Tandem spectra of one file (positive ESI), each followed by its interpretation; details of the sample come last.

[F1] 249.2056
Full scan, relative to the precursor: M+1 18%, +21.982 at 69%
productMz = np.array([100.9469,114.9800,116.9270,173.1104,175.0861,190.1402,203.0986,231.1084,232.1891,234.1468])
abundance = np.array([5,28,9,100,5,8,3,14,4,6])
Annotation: Likely inorganic or metal-containing ion. A better scan would help confirm this. Retention 4352 s. Energy setting: 35.

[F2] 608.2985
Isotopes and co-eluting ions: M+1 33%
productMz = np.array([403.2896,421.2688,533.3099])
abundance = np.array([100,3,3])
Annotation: Candidate ion formulas, none certain: C36H44F2NO3S+ 0.16. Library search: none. Retention 4368 s. Energy setting: 35.

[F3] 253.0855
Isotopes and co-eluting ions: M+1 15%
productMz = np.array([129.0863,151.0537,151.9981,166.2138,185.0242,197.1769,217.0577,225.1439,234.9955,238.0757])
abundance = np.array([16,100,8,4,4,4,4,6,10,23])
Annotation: Candidate ion formulas, none certain: C16H13O3+ 0.38. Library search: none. Retention 4441 s. Energy setting: 35.

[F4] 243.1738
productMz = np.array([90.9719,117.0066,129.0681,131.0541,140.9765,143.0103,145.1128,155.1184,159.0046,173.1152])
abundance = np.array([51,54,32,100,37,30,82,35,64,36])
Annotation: Formula: undetermined. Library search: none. Retention 4446 s. Energy setting: 35.

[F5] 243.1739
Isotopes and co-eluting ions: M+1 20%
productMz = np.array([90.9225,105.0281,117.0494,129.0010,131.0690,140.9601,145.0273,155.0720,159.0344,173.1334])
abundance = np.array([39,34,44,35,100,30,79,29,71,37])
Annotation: Formula: undetermined. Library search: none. Retention 4457 s. Energy setting: 35.

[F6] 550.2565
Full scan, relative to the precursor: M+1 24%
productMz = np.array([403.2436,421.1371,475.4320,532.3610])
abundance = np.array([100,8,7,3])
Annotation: Candidate ion formulas, none certain: C33H38F2NO2S+ 0.12. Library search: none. Retention 4458 s. Energy setting: 35.

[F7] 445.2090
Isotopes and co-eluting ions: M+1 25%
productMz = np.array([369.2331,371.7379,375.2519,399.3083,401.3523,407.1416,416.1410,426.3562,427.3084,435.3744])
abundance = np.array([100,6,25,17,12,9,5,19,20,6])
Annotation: Candidate ion formulas, none certain: C28H30FN2S+ 0.10. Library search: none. Retention 4461 s. Energy setting: 35.

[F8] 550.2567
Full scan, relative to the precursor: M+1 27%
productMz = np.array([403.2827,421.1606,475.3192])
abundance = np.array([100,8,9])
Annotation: Formula: undetermined. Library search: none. Retention 4462 s. Energy setting: 35.

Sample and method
Listed for the study as a whole: Petroselinum crispum, blank sample
Acquired on: LTQ-FT (Thermo Fisher Scientific)
Sample metadata: treatment: cultivation shelf grown; organism: Petroselinum crispum; cultivar: Paramount; tissue: root
Project: LC-MS analysis of parsley
